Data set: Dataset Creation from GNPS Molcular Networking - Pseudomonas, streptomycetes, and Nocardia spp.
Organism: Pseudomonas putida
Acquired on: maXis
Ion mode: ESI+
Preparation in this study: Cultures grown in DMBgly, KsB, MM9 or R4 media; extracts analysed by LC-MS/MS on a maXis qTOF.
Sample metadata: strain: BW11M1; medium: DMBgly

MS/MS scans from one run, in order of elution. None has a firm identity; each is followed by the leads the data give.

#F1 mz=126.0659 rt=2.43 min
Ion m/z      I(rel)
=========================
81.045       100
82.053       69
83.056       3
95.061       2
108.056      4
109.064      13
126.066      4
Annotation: Tentatively (NE)-N-[2-(1H-imidazol-5-yl)ethylidene]hydroxylamine, ON=CCc1cnc[nH]1 (C5H7N3O, [M+H]+).
Peak assignments: 81.045: C4H5N2+ loss of CH3NO; 108.056: C5H6N3+ loss of H2O; 109.064: C5H7N3+•; 126.066: C5H8N3O+ (precursor)
Ranked candidates for C5H7N3O [M+H]+: (NE)-N-[2-(1H-imidazol-5-yl)ethylidene]hydroxylamine, ON=CCc1cnc[nH]1 56%; none of these 44%

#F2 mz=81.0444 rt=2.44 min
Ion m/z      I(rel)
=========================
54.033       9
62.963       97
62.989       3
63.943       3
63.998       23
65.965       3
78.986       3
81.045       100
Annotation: Ion formula probably C4H5N2+. May be an in-source fragment.

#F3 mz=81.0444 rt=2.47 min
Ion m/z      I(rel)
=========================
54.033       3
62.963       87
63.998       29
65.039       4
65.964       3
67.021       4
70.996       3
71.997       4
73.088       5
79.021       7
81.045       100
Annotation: Ion formula probably C4H5N2+. May be an in-source fragment.

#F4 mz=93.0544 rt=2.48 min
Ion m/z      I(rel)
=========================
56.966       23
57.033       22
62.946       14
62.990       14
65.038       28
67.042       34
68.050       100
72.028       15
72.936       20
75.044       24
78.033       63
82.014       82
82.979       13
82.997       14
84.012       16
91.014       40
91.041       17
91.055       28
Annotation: C3H9O3+; most likely C3H8O3 as [M+H]+. No structure assigned. Some main peaks are unassigned, so the spectrum may be mixed.

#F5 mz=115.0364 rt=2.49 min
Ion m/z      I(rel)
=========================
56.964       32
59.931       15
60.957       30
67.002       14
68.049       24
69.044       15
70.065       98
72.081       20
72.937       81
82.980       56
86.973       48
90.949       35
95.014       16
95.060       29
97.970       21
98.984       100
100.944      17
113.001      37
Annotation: By mass alone: 69.044 C3H5N2+.

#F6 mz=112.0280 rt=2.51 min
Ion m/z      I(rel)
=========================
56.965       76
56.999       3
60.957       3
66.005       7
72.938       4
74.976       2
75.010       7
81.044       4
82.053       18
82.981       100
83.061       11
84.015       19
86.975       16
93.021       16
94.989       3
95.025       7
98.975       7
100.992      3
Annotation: By mass alone: 95.025 C4H3N2O+.

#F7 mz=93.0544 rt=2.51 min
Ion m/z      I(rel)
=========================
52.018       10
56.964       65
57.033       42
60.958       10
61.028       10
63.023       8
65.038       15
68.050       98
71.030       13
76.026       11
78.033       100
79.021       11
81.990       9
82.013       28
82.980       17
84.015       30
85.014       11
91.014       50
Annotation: Composition C3H9O3+; not identified further. Some main peaks are unassigned, so the spectrum may be mixed.

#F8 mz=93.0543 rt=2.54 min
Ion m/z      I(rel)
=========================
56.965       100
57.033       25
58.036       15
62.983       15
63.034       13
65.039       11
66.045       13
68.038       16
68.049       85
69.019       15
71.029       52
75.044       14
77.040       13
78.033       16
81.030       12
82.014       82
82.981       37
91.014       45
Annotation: Composition C3H9O3+; not identified further. Some main peaks are unassigned, so the spectrum may be mixed.
